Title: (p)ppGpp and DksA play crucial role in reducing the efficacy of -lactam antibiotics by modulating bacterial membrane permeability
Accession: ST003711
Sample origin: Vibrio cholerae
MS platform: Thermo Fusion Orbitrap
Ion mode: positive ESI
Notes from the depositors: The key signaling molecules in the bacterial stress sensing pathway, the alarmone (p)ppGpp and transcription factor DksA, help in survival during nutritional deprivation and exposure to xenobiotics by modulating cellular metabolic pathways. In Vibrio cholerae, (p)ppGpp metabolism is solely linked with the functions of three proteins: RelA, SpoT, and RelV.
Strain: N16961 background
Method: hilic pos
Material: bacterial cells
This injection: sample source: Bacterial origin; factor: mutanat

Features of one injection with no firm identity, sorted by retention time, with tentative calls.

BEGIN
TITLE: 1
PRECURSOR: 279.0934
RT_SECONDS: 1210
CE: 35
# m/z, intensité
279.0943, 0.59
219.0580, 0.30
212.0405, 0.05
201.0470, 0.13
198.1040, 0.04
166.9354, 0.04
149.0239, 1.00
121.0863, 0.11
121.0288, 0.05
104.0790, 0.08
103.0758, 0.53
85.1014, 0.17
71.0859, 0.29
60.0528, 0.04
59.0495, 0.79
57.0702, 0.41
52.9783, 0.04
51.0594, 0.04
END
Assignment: Ion formula probably C18H16OP+. The spectrum may be mixed.

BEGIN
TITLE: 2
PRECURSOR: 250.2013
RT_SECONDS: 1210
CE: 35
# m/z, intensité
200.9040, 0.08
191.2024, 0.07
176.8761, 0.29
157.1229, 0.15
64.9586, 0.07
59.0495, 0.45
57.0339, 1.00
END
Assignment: Ion formula probably C12H28NO4+.
Structure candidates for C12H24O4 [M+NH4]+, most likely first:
  C=CCOCC(C)OCC(C)OCC(C)O: 0.31
  2-[2-(2-prop-2-enoxypropoxy)propoxy]propan-1-ol, C=CCOC(C)COC(C)COC(C)CO: 0.05
  something else: 0.64
Assigned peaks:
  57.0339 = C3H5O+
  59.0495 = C3H7O+
  157.1229 = C9H17O2+

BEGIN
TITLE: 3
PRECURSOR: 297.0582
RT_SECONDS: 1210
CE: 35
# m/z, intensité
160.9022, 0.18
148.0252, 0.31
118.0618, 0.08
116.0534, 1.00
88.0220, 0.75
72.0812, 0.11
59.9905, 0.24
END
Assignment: Ion formula probably C9H17N2O5S2+. Likely class: Organonitrogen compounds.
Assigned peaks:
  59.9905 = CH2NS+
  72.0812 = C4H10N+
  88.0220 = C3H6NS+
  116.0534 = C5H10NS+

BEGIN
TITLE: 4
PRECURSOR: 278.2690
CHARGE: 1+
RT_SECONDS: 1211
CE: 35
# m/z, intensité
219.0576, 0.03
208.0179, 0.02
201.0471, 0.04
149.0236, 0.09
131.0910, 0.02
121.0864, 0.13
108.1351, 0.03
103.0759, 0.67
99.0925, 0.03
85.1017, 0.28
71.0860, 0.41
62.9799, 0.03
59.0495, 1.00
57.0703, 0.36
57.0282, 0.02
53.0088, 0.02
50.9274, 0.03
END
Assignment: Tentatively 1-[2-(2-methoxyethoxy)ethoxy]decane, CCCCCCCCCCOCCOCCOC or a related isomer (C15H32O3, [M+NH4]+).
Structure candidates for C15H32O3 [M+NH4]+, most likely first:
  1-[2-(2-methoxyethoxy)ethoxy]decane, CCCCCCCCCCOCCOCCOC: 0.52
  2-(1-decoxypropan-2-yloxy)ethanol, CCCCCCCCCCOCC(C)OCCO: 0.04
  something else: 0.44
Assigned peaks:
  57.0703 = C4H9+
  59.0495 = C3H7O+
  71.0860 = C5H11+
  85.1017 = C6H13+
  103.0759 = C5H11O2+
  121.0864 = C5H13O3+

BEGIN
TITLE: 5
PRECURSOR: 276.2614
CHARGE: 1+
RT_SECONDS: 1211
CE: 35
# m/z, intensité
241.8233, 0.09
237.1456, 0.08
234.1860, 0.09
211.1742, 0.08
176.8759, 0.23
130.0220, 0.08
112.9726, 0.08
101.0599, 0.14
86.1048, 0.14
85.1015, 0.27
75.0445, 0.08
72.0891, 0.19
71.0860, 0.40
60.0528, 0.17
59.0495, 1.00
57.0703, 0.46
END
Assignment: C16H35O3+; most likely C16H34O3 as [M+H]+. No structure assigned. The selected precursor is its M+1 isotope peak.

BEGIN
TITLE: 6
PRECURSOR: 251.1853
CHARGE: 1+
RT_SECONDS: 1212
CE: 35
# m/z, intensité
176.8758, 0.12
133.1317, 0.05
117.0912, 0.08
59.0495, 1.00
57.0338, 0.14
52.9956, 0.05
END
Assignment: Tentatively Tetrapropylene glycol, CC(O)COC(C)COC(C)COC(C)CO (C12H26O5, [M+H]+). Likely class: Organooxygen compounds.
Structure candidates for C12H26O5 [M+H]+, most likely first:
  Tetrapropylene glycol, CC(O)COC(C)COC(C)COC(C)CO: 0.53
  CC(O)COC(C)COCC(C)OCC(C)O: 0.06
  1-[2-[2-(2-hydroxypropoxy)propoxy]propoxy]propan-2-ol, CC(O)COCC(C)OCC(C)OCC(C)O: 0.05
  CC(O)COCC(C)OC(C)COCC(C)O: 0.05
  3-[3-[3-(3-hydroxypropoxy)propoxy]propoxy]propan-1-ol, OCCCOCCCOCCCOCCCO: 0.05
  something else: 0.26
Assigned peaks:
  57.0338 = C3H5O+
  59.0495 = C3H7O+
  117.0912 = C6H13O2+

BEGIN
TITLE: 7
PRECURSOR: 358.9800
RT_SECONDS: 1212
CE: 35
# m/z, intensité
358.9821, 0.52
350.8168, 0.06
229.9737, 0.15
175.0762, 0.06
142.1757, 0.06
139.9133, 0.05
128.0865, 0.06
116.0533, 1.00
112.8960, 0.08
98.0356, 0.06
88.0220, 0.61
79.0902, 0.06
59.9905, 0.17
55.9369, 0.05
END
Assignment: Likely aluminium adduct ion: AlC15H8O7S+.

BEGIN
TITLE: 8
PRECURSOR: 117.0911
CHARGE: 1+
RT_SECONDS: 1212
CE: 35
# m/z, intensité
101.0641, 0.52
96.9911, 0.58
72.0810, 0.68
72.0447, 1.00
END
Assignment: C6H13O2+; most likely C6H12O2 as [M+H]+. No structure assigned. Much of the strong signal is not assigned to this ion.

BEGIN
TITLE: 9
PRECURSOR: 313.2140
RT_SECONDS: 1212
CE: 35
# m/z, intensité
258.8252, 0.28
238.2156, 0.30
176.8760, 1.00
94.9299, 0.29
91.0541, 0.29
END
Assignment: Ion formula C16H34KO3+; adduct and structure open. This ion alone may not settle the call. Much of the strong signal is not assigned to this ion.

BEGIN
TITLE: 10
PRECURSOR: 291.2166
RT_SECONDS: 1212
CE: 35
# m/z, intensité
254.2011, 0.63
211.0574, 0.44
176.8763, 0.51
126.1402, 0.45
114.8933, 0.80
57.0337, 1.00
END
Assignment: Ion formula probably C15H31O5+. Much of the strong signal is not assigned to this ion.

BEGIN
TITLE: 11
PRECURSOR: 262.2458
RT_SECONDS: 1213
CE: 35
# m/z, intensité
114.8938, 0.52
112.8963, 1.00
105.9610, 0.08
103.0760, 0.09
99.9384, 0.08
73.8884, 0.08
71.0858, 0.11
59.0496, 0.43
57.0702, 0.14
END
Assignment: Ion formula C15H33O3+; adduct and structure open. The selected precursor is its M+1 isotope peak.

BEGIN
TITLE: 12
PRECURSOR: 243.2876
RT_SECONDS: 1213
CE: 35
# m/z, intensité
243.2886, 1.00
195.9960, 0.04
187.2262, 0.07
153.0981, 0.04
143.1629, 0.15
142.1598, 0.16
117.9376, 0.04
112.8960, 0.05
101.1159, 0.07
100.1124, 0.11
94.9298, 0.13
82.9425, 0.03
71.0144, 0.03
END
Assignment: Ion formula probably C16H36N+. The selected precursor is its M+1 isotope peak.

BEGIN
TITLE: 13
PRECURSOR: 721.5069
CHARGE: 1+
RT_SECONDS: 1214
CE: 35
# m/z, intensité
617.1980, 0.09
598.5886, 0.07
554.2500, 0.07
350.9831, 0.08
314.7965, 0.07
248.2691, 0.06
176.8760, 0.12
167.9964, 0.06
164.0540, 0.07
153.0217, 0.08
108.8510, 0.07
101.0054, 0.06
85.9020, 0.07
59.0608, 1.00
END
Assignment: Ion formula probably C44H70N2O4P+. This ion alone may not settle the call.
Assigned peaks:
  59.0608 = C2H7N2+

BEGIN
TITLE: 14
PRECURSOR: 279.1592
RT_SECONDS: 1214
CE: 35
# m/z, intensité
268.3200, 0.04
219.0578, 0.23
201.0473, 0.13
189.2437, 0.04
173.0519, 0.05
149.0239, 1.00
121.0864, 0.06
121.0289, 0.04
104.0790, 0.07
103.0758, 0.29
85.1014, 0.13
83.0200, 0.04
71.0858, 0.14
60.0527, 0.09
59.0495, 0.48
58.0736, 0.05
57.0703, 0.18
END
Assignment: C16H23O4+; most likely C16H22O4 as [M+H]+. No structure assigned. Likely class: Benzene and substituted derivatives. The spectrum may be mixed.
Structure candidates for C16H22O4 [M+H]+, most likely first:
  Dibutyl phthalate, CCCCOC(=O)c1ccccc1C(=O)OCCCC: 0.16
  Octyl hydrogen phthalate, CCCCCCCCOC(=O)c1ccccc1C(=O)O: 0.07
  Diisobutyl phthalate, CC(C)COC(=O)c1ccccc1C(=O)OCC(C)C: 0.06
  something else: 0.71
Assigned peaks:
  57.0703 = C4H9+
  59.0495 = C3H7O+
  71.0858 = C5H11+
  85.1014 = C6H13+
  103.0758 = C5H11O2+
  121.0864 = C5H13O3+
  149.0239 = C8H5O3+

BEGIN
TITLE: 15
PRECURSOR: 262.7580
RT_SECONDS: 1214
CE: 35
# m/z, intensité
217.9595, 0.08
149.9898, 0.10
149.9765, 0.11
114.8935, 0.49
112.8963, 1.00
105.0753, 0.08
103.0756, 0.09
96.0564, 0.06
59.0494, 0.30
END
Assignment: Reads as inorganic or metal-containing ion. This scan alone may not settle the call. The spectrum may be mixed.

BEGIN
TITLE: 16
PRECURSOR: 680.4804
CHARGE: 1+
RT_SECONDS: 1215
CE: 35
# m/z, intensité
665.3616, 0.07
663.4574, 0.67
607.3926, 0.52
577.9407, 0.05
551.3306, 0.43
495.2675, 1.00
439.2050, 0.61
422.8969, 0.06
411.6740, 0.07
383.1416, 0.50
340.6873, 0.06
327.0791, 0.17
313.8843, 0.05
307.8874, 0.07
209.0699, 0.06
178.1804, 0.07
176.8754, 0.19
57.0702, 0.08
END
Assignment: Likely Tris(2,4-di-tert-butylphenyl)phosphate, CC(C)(C)c1ccc(OP(=O)(Oc2ccc(C(C)(C)C)cc2C(C)(C)C)Oc2ccc(C(C)(C)C)cc2C(C)(C)C)c(C(C)(C)C)c1 (C42H63O4P, [M+NH4]+).
Structure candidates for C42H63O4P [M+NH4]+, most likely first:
  Tris(2,4-di-tert-butylphenyl)phosphate, CC(C)(C)c1ccc(OP(=O)(Oc2ccc(C(C)(C)C)cc2C(C)(C)C)Oc2ccc(C(C)(C)C)cc2C(C)(C)C)c(C(C)(C)C)c1: 0.82
  something else: 0.18
Assigned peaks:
  57.0702 = C4H9+ (piece *C(C)(C)C)
  327.0791 = C18H16O4P+
  383.1416 = C22H24O4P+
  439.2050 = C26H32O4P+
  495.2675 = C30H40O4P+
  551.3306 = C34H48O4P+
  607.3926 = C38H56O4P+
  663.4574 = C42H64O4P+

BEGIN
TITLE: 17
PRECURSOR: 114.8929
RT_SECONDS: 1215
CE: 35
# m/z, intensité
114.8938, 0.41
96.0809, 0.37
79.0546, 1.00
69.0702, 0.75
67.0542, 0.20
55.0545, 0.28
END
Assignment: Not annotated. The spectrum may be mixed.

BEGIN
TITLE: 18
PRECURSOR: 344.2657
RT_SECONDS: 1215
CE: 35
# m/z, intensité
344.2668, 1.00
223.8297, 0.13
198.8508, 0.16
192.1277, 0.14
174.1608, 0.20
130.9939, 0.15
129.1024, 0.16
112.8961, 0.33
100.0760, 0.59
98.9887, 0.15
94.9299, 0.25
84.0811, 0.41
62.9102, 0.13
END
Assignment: Not annotated.

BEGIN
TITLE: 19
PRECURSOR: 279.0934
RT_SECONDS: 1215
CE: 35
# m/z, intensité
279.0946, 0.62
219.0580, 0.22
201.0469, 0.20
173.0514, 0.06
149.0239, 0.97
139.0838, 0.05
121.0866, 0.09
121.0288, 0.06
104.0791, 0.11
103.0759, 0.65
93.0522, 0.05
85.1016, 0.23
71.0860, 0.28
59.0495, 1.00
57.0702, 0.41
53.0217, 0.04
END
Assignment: Ion formula probably C18H16OP+. The spectrum may be mixed.

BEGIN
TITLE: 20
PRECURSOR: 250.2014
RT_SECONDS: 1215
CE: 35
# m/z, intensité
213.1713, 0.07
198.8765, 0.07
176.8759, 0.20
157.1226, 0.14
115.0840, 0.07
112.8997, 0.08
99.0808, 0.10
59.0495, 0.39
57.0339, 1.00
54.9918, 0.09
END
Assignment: Ion formula probably C12H28NO4+.
Structure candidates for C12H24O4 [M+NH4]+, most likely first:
  C=CCOCC(C)OCC(C)OCC(C)O: 0.31
  2-[2-(2-prop-2-enoxypropoxy)propoxy]propan-1-ol, C=CCOC(C)COC(C)COC(C)CO: 0.05
  something else: 0.64
Assigned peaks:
  57.0339 = C3H5O+
  59.0495 = C3H7O+
  99.0808 = C6H11O+
  157.1226 = C9H17O2+

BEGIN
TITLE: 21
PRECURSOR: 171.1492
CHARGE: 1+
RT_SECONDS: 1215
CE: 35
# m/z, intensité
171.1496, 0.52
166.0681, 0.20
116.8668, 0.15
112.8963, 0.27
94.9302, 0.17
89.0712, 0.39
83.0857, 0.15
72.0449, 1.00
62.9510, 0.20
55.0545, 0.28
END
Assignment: Tentatively 3-Cyclohexyl-1,1-dimethylurea, CN(C)C(=O)NC1CCCCC1 (C9H18N2O, [M+H]+).
Structure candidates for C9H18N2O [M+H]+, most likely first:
  3-Cyclohexyl-1,1-dimethylurea, CN(C)C(=O)NC1CCCCC1: 0.59
  N,N,4,4,6-pentamethyl-5,6-dihydro-1,3-oxazin-2-amine, CC1CC(C)(C)N=C(N(C)C)O1: 0.05
  something else: 0.36
Assigned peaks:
  55.0545 = C4H7+
  72.0449 = C3H6NO+
  83.0857 = C6H11+
  89.0712 = C3H9N2O+
  171.1496 = C9H19N2O+ (precursor)

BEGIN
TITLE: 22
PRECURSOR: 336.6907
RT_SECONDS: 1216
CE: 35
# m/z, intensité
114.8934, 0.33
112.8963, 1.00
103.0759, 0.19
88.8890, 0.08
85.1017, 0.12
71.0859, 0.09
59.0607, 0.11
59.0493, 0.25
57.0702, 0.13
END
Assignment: Reads as inorganic or metal-containing ion.

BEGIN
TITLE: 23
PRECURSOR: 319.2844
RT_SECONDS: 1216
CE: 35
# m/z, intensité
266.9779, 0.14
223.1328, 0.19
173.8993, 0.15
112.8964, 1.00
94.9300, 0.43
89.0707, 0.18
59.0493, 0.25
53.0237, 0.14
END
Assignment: Ion formula probably C18H39O4+. This ion alone may not settle the call. Much of the strong signal is not assigned to this ion.

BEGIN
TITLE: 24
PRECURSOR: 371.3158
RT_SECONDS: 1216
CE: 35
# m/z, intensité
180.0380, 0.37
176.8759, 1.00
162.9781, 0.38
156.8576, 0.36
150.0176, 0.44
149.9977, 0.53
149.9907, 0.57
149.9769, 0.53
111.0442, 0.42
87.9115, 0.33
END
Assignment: Ion formula probably C22H43O4+. This scan alone may not settle the call. Much of the strong signal is not assigned to this ion.

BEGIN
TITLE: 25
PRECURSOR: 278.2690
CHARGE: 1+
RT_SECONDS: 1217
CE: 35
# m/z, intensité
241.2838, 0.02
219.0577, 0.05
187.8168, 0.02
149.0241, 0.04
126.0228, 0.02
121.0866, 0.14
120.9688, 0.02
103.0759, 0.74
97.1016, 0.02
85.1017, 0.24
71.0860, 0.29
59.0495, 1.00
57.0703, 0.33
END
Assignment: Tentatively 1-[2-(2-methoxyethoxy)ethoxy]decane, CCCCCCCCCCOCCOCCOC or a related isomer (C15H32O3, [M+NH4]+). Likely class: Organooxygen compounds.
Structure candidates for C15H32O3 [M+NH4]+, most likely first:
  1-[2-(2-methoxyethoxy)ethoxy]decane, CCCCCCCCCCOCCOCCOC: 0.52
  2-(1-decoxypropan-2-yloxy)ethanol, CCCCCCCCCCOCC(C)OCCO: 0.04
  something else: 0.44
Assigned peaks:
  57.0703 = C4H9+
  59.0495 = C3H7O+
  71.0860 = C5H11+
  85.1017 = C6H13+
  103.0759 = C5H11O2+
  121.0866 = C5H13O3+
